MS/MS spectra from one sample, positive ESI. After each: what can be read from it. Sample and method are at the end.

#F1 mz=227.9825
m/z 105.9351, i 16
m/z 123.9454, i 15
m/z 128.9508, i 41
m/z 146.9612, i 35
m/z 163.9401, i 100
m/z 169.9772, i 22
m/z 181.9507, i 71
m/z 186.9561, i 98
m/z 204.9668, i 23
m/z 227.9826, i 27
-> Likely inorganic or metal-containing ion. Confidence 0.80. Eluted at 8.1 min.

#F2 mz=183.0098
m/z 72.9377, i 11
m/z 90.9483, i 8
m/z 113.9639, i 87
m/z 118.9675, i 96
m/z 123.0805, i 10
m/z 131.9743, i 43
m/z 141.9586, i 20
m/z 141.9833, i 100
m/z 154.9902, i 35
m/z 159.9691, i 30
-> Likely inorganic or metal-containing ion. Confidence 0.80. Eluted at 8.1 min.

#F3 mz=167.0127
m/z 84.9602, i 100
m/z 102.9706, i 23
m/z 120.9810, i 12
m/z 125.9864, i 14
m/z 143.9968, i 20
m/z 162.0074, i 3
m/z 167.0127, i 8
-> Likely inorganic or metal-containing ion. Confidence 0.80. Eluted at 8.2 min.

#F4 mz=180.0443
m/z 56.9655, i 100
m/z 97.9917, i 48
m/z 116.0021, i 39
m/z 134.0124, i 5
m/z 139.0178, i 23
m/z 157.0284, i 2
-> Likely calcium adduct ion: CaC6H10N3O+. Confidence 0.94. Eluted at 8.2 min.

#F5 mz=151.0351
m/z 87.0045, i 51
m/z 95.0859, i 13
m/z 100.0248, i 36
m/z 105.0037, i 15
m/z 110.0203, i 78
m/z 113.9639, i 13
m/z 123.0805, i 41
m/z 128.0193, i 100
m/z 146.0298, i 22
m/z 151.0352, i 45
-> No annotation. Eluted at 8.2 min.

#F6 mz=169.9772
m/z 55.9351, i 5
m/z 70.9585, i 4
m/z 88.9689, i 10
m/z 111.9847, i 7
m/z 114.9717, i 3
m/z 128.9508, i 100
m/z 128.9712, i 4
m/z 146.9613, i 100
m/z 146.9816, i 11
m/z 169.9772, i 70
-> Likely inorganic or metal-containing ion. Confidence 0.80. Eluted at 8.2 min.

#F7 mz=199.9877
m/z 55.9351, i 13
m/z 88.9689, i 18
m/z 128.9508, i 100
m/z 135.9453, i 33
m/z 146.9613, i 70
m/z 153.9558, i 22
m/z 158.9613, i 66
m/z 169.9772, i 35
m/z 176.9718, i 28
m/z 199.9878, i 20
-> Likely inorganic or metal-containing ion. Confidence 0.80. Eluted at 8.2 min.

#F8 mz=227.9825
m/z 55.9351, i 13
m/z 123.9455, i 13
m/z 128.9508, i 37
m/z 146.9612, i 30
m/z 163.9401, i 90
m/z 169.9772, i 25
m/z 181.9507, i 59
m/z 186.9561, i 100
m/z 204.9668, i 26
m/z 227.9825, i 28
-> Likely inorganic or metal-containing ion. Confidence 0.80. Eluted at 8.2 min.

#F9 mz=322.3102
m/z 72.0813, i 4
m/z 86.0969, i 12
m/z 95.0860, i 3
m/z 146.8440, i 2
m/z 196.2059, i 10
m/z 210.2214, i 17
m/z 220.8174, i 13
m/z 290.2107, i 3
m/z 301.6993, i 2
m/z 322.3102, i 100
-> Peaks explained: 210.2214 C14H28N+, 196.2059 C13H26N+, 86.0969 C5H12N+, 72.0813 C4H10N+. Tentative composition C21H40NO+. Confidence 0.81. Eluted at 8.2 min.

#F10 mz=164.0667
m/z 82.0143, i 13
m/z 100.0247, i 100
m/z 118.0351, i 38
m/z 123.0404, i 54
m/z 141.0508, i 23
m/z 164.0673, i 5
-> Likely magnesium adduct ion: MgC6H10N3O+. Confidence 0.56. Eluted at 8.2 min.

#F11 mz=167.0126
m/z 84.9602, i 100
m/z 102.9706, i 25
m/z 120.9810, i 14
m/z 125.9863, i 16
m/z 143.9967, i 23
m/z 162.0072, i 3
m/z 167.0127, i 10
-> Likely inorganic or metal-containing ion. Confidence 0.80. Eluted at 8.3 min.

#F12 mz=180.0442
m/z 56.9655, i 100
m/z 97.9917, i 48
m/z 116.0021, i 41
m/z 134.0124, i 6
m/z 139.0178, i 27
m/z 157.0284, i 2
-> Likely calcium adduct ion: CaC6H10N3O+. Confidence 0.94. Eluted at 8.3 min.

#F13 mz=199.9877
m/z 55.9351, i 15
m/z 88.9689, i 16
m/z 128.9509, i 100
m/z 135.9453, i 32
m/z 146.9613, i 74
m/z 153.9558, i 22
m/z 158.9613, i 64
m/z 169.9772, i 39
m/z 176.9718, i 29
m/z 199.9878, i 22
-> Likely inorganic or metal-containing ion. Confidence 0.80. Eluted at 8.3 min.

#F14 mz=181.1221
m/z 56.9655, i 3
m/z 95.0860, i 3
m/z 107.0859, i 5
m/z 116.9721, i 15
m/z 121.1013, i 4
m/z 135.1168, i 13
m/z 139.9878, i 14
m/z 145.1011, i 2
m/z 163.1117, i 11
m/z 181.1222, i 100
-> Mass differences fit H2O to 163.1117, 2 H2O to 145.1011, CH2O2 to 135.1168, C2H4O2 to 121.1013. The ion is C11H17O2+. Confidence 1.00. Eluted at 8.3 min.

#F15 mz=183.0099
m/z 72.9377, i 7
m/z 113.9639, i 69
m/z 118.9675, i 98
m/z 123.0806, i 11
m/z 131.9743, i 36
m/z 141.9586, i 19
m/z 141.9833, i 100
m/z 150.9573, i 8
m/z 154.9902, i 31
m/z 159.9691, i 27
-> Likely inorganic or metal-containing ion. Confidence 0.80. Eluted at 8.3 min.

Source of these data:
Source given for the study: Synechococcus and Environmental
MS platform: Q-Exactive HF
Preparation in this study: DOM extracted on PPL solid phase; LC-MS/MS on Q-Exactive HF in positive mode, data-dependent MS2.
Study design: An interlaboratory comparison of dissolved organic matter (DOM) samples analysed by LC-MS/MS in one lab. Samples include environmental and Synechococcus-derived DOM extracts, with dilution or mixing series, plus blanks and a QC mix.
Method: Q-Exactive HF, positive mode, MS2
Study: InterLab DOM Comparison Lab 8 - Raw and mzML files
